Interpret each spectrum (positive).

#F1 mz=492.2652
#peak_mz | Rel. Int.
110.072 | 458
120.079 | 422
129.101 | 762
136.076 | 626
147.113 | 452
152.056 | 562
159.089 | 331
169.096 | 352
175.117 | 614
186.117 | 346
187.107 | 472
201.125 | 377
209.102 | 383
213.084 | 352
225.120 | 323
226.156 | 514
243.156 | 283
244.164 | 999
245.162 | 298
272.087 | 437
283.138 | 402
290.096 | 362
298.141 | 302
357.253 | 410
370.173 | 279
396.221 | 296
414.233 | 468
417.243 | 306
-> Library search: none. No formula scored well. Fragments with one fitting formula: 136.076 C8H10NO+. Observed at 212 s.

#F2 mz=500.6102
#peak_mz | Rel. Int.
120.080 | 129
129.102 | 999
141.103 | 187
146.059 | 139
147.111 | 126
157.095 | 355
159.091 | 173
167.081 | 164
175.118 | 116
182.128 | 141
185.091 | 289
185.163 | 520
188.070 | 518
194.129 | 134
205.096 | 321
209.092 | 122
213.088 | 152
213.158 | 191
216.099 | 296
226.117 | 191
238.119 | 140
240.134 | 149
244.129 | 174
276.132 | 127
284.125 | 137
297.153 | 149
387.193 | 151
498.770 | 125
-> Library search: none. No formula scored well. Fragments with one fitting formula: 147.111 C6H15N2O2+. Observed at 219 s.

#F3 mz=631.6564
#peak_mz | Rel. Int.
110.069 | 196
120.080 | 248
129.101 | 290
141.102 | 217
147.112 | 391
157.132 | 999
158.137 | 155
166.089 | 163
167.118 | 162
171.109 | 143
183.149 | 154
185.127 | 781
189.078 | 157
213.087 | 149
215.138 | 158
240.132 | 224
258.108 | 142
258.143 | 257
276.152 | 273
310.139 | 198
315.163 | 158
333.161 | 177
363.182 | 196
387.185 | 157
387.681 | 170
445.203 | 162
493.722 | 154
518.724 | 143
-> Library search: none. No formula scored well. Fragments with one fitting formula: 167.118 C9H15N2O+. Observed at 230 s.

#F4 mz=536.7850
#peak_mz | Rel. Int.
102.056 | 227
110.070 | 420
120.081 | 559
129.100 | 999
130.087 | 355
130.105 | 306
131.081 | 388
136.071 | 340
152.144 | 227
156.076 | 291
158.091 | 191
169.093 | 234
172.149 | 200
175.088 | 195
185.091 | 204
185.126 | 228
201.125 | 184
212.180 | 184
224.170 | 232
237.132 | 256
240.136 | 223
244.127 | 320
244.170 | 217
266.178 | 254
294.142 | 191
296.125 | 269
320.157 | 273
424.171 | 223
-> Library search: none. No formula scored well. Fragments with one fitting formula: 152.144 C10H18N+, 130.087 C6H12NO2+, 102.056 C4H8NO2+. Observed at 232 s.

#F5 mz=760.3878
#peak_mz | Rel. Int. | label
110.072 | 228 | 
129.102 | 182 | 
136.068 | 110 | 
143.080 | 112 | C6H11N2O2+
169.095 | 127 | 
169.132 | 113 | C9H17N2O+
172.114 | 145 | C9H18NS+
183.148 | 361 | C10H19N2O+
187.105 | 117 | 
211.142 | 453 | C11H19N2O2+
217.135 | 152 | C10H21N2OS+
226.116 | 134 | C10H16N3O3+
229.110 | 109 | C9H17N4OS+
235.090 | 164 | 
243.129 | 141 | C6H19N4O6+
245.129 | 264 | 
282.186 | 108 | 
298.153 | 118 | 
316.170 | 182 | 
340.186 | 336 | 
349.190 | 107 | 
395.163 | 108 | 
445.228 | 999 | 
446.231 | 145 | 
516.264 | 221 | 
517.267 | 108 | 
526.305 | 118 | 
656.363 | 127 | 
-> Best ion formula, uncertain: C33H58N7O11S+. A better scan would help confirm this. Observed at 241 s.

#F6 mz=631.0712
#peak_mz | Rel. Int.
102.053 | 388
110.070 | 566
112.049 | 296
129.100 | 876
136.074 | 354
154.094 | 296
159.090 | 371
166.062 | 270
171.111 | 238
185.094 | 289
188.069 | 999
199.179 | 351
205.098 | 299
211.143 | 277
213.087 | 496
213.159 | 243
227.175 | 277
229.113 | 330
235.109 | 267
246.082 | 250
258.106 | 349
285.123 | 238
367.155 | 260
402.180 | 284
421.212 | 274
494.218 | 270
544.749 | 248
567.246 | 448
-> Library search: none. No formula scored well. Fragments with one fitting formula: 112.049 C4H6N3O+, 102.053 C4H8NO2+. Observed at 243 s.

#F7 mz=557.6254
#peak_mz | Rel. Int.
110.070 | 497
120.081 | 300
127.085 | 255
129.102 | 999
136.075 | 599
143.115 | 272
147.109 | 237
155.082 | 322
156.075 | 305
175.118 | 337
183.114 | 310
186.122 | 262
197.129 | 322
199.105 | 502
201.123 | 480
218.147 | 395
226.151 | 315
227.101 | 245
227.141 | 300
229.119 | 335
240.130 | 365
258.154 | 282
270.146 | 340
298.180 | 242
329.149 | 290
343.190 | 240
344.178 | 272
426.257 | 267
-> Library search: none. No formula scored well. Observed at 243 s.

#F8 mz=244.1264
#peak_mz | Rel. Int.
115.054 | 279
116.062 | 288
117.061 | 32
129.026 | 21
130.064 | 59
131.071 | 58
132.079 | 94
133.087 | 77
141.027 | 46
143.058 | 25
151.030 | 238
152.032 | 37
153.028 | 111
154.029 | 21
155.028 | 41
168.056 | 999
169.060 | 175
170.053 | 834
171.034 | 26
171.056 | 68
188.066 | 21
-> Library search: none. No formula scored well. Observed at 251 s.

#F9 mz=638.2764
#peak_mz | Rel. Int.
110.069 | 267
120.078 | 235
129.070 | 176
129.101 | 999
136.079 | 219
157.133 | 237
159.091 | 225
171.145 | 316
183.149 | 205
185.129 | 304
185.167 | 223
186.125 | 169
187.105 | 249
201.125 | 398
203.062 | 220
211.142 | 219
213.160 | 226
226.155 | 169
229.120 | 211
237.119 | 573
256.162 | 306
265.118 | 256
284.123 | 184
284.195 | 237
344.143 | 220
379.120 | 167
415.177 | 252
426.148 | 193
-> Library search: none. No formula scored well. Fragments with one fitting formula: 129.070 C10H9+. Observed at 256 s.

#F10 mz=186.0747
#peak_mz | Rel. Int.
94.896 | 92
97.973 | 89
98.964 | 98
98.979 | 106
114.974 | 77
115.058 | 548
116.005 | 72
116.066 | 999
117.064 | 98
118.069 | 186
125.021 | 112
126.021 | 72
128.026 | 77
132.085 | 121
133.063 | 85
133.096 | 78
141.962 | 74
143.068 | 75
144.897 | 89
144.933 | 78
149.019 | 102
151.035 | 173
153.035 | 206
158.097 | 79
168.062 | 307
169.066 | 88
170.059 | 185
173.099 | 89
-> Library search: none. No formula scored well. Observed at 259 s.

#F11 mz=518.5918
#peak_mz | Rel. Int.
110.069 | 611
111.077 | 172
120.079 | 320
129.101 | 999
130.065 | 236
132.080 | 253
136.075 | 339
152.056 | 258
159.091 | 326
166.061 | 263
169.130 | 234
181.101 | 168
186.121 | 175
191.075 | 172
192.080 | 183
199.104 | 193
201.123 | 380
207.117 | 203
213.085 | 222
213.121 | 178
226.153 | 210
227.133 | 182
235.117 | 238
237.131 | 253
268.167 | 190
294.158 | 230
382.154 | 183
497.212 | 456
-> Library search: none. No formula scored well. Fragments with one fitting formula: 132.080 C9H10N+, 130.065 C9H8N+. Observed at 272 s.

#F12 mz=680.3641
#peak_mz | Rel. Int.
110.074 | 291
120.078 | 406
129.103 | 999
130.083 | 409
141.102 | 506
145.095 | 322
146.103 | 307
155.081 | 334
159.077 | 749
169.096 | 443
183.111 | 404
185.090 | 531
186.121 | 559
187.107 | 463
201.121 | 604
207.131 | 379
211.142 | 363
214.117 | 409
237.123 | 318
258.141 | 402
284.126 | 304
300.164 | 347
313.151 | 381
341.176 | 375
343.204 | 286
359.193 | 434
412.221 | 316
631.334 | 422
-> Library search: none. No formula scored well. Fragments with one fitting formula: 145.095 C6H13N2O2+, 141.102 C7H13N2O+. Observed at 283 s.

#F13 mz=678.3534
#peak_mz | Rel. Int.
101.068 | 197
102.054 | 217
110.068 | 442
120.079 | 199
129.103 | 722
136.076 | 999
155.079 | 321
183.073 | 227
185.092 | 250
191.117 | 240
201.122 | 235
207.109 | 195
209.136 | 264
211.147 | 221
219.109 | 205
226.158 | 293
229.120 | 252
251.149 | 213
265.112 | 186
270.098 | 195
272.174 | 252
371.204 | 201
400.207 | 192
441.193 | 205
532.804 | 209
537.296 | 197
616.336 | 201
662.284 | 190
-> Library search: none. No formula scored well. Fragments with one fitting formula: 136.076 C8H10NO+, 102.054 C4H8NO2+. Observed at 287 s.

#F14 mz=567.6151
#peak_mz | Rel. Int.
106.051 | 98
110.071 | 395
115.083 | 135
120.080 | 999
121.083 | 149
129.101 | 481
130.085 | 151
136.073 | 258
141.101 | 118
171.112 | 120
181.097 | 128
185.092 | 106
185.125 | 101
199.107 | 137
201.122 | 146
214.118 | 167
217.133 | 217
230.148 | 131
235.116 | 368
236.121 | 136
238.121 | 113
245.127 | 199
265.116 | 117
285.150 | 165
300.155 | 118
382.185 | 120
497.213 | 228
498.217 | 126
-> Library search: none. No formula scored well. Observed at 289 s.

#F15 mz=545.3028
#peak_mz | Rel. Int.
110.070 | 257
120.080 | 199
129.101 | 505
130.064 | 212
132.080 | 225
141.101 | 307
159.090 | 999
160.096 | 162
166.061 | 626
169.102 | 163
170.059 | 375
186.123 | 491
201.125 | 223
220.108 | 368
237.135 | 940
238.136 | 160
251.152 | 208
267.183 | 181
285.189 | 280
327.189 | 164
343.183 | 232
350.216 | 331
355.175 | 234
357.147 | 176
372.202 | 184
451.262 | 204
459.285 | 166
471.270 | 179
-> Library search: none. No formula scored well. Fragments with one fitting formula: 130.064 C9H8N+. Observed at 289 s.

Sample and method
Organism or sample type: Homo sapiens
MS platform: maXis
Method: aqueous extract, maXis
Material: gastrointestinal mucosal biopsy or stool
Title: Human dataset
